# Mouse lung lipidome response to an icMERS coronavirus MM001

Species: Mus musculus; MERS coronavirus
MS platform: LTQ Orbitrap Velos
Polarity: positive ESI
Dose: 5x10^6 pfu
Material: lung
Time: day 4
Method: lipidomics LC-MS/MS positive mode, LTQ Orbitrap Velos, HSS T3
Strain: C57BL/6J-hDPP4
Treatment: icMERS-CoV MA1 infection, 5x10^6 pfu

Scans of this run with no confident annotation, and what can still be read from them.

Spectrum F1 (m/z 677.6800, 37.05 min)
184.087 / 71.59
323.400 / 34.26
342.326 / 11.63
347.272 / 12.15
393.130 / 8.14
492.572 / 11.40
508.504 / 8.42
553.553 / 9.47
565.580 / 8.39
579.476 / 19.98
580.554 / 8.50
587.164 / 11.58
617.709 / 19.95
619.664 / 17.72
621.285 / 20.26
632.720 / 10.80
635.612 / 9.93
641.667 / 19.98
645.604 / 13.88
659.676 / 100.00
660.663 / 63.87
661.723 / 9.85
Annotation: Ion formula probably C45H89O3+.

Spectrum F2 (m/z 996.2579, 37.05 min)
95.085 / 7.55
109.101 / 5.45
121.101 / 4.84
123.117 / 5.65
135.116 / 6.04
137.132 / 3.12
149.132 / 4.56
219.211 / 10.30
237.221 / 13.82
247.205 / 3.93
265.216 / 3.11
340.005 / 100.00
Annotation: Low-mass fragments fit 135.116 C10H15+, 123.117 C9H15+, 109.101 C8H13+, 95.085 C7H11+.

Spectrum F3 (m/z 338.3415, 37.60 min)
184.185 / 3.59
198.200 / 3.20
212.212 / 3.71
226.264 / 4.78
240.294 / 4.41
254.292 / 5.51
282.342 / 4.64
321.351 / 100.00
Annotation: The ion is C22H44NO+. This scan alone may not settle the call. Some main peaks are unassigned, so the spectrum may be mixed.

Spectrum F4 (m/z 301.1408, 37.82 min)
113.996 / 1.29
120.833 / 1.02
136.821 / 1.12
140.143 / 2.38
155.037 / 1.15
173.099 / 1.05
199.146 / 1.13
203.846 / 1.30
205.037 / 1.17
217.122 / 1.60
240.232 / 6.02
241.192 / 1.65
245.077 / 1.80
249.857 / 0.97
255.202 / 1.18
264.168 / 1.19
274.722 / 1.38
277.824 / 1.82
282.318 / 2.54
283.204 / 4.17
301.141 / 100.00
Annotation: Ion formula probably C16H22NaO4+. This spectrum alone may not be enough to confirm it.

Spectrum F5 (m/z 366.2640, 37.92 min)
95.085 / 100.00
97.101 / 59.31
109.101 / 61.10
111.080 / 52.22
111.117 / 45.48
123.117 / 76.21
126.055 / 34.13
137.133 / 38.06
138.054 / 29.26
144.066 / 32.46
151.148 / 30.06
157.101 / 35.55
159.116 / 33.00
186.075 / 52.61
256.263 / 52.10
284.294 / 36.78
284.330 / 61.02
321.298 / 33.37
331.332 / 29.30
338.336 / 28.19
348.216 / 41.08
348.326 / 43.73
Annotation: Low-mass fragments fit 159.116 C12H15+, 151.148 C11H19+, 144.066 C6H10NO3+, 137.133 C10H17+, 123.117 C9H15+, 111.117 C8H15+, 97.101 C7H13+, 95.085 C7H11+. Tentative formulas, best first: C21H36NO4+ 0.50.

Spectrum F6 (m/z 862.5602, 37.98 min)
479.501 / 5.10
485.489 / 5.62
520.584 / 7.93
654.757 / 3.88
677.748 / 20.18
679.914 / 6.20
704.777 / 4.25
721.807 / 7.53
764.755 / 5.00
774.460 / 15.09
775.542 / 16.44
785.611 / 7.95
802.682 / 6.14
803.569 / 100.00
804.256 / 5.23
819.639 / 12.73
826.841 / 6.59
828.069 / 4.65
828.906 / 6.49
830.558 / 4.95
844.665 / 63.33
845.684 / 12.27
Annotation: Ion formula probably C48H81NO10P+. This scan alone may not settle the call.

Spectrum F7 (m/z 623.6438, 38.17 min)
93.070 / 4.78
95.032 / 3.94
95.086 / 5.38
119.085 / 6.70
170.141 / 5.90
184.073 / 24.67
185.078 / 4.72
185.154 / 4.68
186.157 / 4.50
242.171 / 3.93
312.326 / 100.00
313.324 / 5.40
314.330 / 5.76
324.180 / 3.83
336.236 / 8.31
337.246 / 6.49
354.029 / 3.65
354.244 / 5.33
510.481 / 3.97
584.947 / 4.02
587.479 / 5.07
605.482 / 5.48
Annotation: Possibly a dimer of the ion at 312.326. Low-mass fragments fit 119.085 C9H11+, 95.086 C7H11+.

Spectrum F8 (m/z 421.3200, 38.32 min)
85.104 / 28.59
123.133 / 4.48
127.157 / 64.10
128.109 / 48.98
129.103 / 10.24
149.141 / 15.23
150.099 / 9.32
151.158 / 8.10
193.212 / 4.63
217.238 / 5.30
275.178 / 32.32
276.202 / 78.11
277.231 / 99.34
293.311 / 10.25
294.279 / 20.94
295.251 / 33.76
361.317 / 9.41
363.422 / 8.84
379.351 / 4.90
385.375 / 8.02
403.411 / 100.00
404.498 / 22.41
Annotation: Low-mass fragments fit 149.141 C5H17N4O+, 129.103 C6H13N2O+.
